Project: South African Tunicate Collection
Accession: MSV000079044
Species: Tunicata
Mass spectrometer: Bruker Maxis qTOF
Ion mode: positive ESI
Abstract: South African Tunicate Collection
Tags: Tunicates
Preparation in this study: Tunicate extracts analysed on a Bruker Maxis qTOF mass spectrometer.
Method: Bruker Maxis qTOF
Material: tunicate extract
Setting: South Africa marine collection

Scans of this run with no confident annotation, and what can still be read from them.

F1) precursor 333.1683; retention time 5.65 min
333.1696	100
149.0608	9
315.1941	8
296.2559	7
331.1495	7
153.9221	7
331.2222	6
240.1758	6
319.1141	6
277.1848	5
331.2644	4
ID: Ion formula probably C17H26NaO5+. This scan alone may not settle the call.

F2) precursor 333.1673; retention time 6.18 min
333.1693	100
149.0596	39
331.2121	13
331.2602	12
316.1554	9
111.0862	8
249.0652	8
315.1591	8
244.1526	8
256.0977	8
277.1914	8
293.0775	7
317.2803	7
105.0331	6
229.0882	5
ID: Ion formula probably C17H26NaO5+. This scan alone may not settle the call.

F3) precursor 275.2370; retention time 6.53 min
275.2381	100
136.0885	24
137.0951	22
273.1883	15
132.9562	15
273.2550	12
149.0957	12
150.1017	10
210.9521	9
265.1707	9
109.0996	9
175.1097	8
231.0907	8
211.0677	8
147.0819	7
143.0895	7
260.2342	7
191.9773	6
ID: Ion formula probably C19H31O+. This scan alone may not settle the call.

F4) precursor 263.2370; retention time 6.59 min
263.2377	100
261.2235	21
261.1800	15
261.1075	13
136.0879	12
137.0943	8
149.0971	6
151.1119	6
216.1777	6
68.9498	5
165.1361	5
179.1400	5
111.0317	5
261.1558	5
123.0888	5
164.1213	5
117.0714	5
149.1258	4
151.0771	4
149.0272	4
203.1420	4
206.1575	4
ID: Ion formula probably C18H31O+.

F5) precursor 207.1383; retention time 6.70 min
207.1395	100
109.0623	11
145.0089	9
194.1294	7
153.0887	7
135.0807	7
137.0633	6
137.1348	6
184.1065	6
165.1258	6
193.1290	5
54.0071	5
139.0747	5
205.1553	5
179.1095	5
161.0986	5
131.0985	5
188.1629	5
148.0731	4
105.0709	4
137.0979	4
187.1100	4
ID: Ion formula probably C13H19O2+. This scan alone may not settle the call.

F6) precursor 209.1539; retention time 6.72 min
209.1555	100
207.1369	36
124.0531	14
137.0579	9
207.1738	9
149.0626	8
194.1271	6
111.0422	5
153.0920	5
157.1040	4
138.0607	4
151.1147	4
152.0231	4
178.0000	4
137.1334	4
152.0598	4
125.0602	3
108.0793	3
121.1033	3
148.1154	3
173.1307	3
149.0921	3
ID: Ion formula probably C13H21O2+.

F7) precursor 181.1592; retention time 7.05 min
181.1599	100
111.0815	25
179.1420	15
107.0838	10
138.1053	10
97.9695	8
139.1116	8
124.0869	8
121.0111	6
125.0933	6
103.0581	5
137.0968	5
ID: Ion formula probably C12H21O+.

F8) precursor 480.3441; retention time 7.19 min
480.3448	100	C24H51NO6P+ (precursor)
184.0744	71
104.1082	33	C5H14NO+
125.0014	18	C2H6O4P+
478.3240	14
185.0745	12
235.1707	11	C15H23O2+
247.1301	10
223.0978	9
299.2557	8
408.2874	7	C20H43NO5P+ loss of C4H8O
251.1962	7
407.2646	7
156.1157	6
189.0912	6	C12H13O2+
290.1546	6
183.9173	6
237.0419	6
251.1501	6
181.0267	6	C5H10O5P+
243.0898	6
166.0628	6	C5H13NO3P+
ID: Ion C24H51NO6P+, likely [M+H]+ of C24H50NO6P; structure open. Class: Glycerophospholipids.

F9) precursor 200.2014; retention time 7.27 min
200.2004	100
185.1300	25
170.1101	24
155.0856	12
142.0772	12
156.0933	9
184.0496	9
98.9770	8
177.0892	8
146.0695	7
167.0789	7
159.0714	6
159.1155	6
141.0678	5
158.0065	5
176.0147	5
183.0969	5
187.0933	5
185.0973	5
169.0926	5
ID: Ion formula probably C12H26NO+. This scan alone may not settle the call.

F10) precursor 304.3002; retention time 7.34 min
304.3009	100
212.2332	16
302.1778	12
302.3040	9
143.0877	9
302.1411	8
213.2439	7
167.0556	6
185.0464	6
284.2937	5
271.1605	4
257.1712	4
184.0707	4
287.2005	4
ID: Ion formula probably C21H38N+.

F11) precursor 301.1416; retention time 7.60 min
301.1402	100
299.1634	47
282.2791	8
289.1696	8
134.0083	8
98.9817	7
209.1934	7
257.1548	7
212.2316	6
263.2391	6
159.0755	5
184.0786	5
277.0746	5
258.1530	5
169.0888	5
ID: Ion formula probably C16H22NaO4+. This scan alone may not settle the call.

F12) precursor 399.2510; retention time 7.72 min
299.1643	100	C12H28O6P+ from *OP(=O)(OCCOCCCC)OCCOCCCC
199.0731	58	C6H16O5P+
399.2523	32	C18H40O7P+ (precursor)
98.9851	8	H4O4P+
143.0112	7	C2H8O5P+
301.1412	7	C11H26O7P+ loss of C7H14
300.1621	7
113.1014	6
243.1009	6	C8H20O6P+ loss of C10H20O
277.7794	6
101.0925	6
292.6846	6
144.0723	6
270.3094	5
169.0639	5
200.0794	4
205.1102	4
397.3085	4
124.9962	4
397.1953	4
339.3164	4
227.1249	4
ID: [M+H]+ of C18H39O7P, probably Tri(butoxyethyl)phosphate, CCCCOCCOP(=O)(OCCOCCCC)OCCOCCCC. Class: Organic phosphoric acids and derivatives.
Possible structures for C18H39O7P [M+H]+ (probability): Tri(butoxyethyl)phosphate, CCCCOCCOP(=O)(OCCOCCCC)OCCOCCCC (86%); none of these (14%)

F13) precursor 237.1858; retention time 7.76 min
237.1855	100	C15H25O2+ (precursor)
235.1692	11
124.0516	11
137.0609	6	C8H9O2+ loss of C7H16
125.0603	3	C7H9O2+ loss of C8H16
138.0662	3
219.1805	2
123.0795	1	C8H11O+ loss of C7H14O
179.1066	1	C11H15O2+ loss of C4H10
166.0599	1
95.0856	1	C7H11+ loss of C8H14O2
113.0570	1
111.0429	1
217.1554	1
158.0376	1
161.0444	1
123.0418	1
206.1935	1
153.0867	1
105.0403	1
191.1872	1
111.1196	1
ID: Ion C15H25O2+, likely [M+H]+ of C15H24O2; structure open.
Possible structures for C15H24O2 [M+H]+ (probability): CCCCCCCCCc1cc(=O)cc(C)o1 (in silico) (5%); 4-methyl-6-nonylpyran-2-one, CCCCCCCCCc1cc(C)cc(=O)o1 (5%); none of these (90%)

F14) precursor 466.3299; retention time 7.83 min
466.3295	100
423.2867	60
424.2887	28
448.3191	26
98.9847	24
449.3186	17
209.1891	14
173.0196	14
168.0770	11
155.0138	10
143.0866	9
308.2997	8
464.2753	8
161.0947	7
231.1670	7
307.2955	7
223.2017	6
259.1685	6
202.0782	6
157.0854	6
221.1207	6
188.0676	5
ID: Neutral losses: H2O to 448.3191. Fragments with one fitting formula: 143.0866 C11H11+. Formula: undetermined. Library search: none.

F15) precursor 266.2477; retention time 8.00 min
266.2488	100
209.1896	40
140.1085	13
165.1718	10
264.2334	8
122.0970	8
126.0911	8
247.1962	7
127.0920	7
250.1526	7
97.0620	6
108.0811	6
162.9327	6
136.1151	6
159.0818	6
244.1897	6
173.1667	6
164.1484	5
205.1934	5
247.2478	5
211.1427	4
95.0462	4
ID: Ion formula probably C17H32NO+.

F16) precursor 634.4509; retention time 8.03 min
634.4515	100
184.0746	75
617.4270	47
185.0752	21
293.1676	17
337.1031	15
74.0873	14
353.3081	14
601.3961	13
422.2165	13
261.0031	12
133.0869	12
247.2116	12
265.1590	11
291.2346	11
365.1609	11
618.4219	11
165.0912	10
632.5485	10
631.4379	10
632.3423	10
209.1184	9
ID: Neutral losses: NH3 to 617.4270. Formula: undetermined. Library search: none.

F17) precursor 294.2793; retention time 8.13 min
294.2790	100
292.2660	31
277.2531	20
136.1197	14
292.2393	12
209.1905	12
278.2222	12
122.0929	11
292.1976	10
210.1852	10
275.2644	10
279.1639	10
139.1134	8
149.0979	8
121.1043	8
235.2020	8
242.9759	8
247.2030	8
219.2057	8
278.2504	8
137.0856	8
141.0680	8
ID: Ion formula probably C19H36NO+.

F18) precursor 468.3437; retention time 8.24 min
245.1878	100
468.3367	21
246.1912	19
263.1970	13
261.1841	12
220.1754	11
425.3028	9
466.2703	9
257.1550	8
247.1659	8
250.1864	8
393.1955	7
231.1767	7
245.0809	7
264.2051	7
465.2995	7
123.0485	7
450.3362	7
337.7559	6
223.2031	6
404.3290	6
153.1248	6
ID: Ion formula probably C30H46NO3+. This scan alone may not settle the call.

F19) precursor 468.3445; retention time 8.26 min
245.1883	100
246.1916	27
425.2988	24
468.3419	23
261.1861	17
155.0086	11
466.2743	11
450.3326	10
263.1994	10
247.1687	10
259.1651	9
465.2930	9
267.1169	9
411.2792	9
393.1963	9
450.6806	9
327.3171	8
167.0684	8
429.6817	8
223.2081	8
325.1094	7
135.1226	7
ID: Ion formula probably C30H46NO3+. This scan alone may not settle the call.

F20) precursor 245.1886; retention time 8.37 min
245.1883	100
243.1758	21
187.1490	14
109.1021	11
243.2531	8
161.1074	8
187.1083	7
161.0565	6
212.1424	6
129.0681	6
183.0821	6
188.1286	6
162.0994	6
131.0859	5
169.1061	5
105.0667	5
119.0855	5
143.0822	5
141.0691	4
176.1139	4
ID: Ion formula probably C17H25O+. This scan alone may not settle the call.

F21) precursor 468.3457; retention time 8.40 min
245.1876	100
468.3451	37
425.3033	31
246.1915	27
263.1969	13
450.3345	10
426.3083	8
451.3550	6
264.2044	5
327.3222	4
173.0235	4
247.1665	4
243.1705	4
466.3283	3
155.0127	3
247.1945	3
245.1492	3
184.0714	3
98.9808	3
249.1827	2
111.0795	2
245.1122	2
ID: Ion formula probably C30H46NO3+. This scan alone may not settle the call.

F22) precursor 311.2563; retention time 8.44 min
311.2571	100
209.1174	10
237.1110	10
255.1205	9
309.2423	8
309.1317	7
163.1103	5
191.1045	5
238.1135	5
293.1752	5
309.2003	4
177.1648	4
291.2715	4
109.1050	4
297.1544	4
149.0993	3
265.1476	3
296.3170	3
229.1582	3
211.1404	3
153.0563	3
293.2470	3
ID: Ion formula probably C19H35O3+. Possibly formed in the source.
